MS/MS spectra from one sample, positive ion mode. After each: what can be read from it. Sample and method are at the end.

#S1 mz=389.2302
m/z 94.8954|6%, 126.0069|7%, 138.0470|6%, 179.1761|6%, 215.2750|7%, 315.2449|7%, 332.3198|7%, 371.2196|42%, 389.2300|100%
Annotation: Likely formula C21H34O5 ([M+Na]+, ion C21H34NaO5+). (p = 0.74). Elutes at 2.0 min.
Peak assignments: 138.0470 C11H6+•; 371.2196 C21H32NaO4+ (loss of H2O); 389.2300 precursor
Ranked candidates for C21H34O5 [M+Na]+: Arbaprostil, CCCCCC(C)(O)C=CC1C(O)CC(=O)C1CC=CCCCC(=O)O, p=38%; none of these, p=62%

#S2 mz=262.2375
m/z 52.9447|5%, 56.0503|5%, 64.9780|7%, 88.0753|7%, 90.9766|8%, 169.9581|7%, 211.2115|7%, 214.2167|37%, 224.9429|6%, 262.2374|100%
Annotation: Tentative composition C14H32NO3+. (p = 0.74). Elutes at 2.2 min.
Peak assignments: 56.0503 C3H6N+; 88.0753 C4H10NO+ (loss of C10H22O2); 214.2167 C13H28NO+ (loss of CH4O2); 262.2374 precursor
Ranked candidates for C14H28O3 [M+NH4]+: methyl 13-hydroxytridecanoate, COC(=O)CCCCCCCCCCCCO, p=12%; none of these, p=88%

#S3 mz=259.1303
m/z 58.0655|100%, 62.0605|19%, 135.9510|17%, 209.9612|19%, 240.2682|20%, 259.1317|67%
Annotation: Tentative composition C14H20NaO3+. Another ion of the same compound would help confirm this. Elutes at 2.4 min.

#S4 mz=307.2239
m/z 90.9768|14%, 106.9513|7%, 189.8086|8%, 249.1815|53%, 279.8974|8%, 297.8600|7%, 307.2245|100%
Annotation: Tentative composition C17H32NaO3+. (p = 0.66). Elutes at 2.4 min.
Peak assignments: 249.1815 C14H26NaO2+ (loss of C3H6O); 307.2245 precursor
Ranked candidates for C17H32O3 [M+Na]+: 2-tetradecyloxirane-2-carboxylic acid, CCCCCCCCCCCCCCC1(C(=O)O)CO1, p=21%; none of these, p=79%

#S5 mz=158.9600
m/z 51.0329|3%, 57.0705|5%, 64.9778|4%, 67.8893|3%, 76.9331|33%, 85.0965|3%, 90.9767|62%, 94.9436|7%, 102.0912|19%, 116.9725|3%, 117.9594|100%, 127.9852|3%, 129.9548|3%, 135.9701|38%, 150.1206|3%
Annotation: Reads as inorganic or metal-containing ion. (p = 0.80). Elutes at 2.5 min.

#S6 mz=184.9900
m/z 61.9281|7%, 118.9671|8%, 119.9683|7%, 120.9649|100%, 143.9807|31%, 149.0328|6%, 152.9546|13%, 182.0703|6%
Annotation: Reads as inorganic or metal-containing ion. (p = 0.80). Elutes at 2.9 min.

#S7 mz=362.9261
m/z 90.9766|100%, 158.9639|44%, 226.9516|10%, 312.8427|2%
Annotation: Probably not a sample metabolite as such: salt cluster ion, C5H5O10Na6+. (p = 0.94). Elutes at 5.2 min.

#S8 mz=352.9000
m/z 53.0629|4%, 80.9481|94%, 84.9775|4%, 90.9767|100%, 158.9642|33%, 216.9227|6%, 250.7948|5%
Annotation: Reads as inorganic or metal-containing ion. (p = 0.80). Elutes at 5.8 min.

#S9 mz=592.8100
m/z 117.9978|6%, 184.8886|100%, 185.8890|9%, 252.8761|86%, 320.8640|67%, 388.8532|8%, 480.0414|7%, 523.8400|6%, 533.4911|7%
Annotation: Reads as inorganic or metal-containing ion. (p = 0.80). Elutes at 5.8 min.

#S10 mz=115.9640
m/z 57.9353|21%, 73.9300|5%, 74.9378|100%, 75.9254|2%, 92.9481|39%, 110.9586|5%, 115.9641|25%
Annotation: Reads as inorganic or metal-containing ion. (p = 0.80). Elutes at 6.0 min.

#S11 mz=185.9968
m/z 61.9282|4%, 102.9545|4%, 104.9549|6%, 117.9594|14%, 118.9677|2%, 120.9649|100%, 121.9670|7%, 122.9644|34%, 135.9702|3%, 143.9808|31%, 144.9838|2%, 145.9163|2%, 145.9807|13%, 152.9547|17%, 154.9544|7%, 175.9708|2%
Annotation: Reads as inorganic or metal-containing ion. (p = 0.80). Elutes at 6.0 min.

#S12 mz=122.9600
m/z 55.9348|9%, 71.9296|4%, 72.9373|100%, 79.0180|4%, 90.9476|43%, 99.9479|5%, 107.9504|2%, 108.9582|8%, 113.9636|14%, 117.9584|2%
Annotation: Reads as inorganic or metal-containing ion. (p = 0.80). Elutes at 6.3 min.

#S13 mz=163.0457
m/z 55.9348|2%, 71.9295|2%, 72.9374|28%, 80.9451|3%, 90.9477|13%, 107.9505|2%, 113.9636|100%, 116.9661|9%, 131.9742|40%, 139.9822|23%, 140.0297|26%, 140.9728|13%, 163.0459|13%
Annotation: Reads as inorganic or metal-containing ion. (p = 0.80). Elutes at 6.5 min.

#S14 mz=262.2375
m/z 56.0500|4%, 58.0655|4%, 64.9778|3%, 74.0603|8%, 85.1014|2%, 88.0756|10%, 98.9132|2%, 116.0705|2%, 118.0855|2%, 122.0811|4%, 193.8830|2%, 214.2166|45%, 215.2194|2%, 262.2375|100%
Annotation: [M+H]+ of C14H31NO3; a weak lead is N,N-bis(2-hydroxyethyl)decan-1-amine oxide, CCCCCCCCCC[N+]([O-])(CCO)CCO or something close to it. (p = 0.51). Elutes at 10.2 min.
Peak assignments: 56.0500 C3H6N+; 58.0655 C3H8N+; 74.0603 C3H8NO+ (loss of C11H24O2); 85.1014 C6H13+ (loss of C8H19NO3); 88.0756 C4H10NO+ (loss of C10H22O2); 116.0705 C5H10NO2+ (loss of C9H22O); 118.0855 C5H12NO2+ (loss of C9H20O); 122.0811 C4H12NO3+ (loss of C10H20); 214.2166 C13H28NO+ (loss of CH4O2); 262.2375 precursor
Ranked candidates for C14H31NO3 [M+H]+: N,N-bis(2-hydroxyethyl)decan-1-amine oxide, CCCCCCCCCC[N+]([O-])(CCO)CCO, p=42%; none of these, p=58%

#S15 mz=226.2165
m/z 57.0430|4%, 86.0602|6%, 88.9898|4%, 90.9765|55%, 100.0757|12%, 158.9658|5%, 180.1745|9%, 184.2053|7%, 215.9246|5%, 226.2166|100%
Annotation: Tentative composition C14H28NO+. This spectrum alone may not be enough to confirm it. Elutes at 10.2 min.

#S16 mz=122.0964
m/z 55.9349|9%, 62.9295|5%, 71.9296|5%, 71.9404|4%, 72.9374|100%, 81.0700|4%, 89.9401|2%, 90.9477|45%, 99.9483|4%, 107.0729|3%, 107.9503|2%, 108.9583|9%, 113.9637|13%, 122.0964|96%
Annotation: Tentative composition C8H12N+. Some main peaks are unassigned, so the spectrum may be mixed. Elutes at 10.5 min.

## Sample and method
MS platform: Q Exactive
Method: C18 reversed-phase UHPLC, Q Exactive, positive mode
Run type: blank
Study: SEED - Rat Cecum
Repository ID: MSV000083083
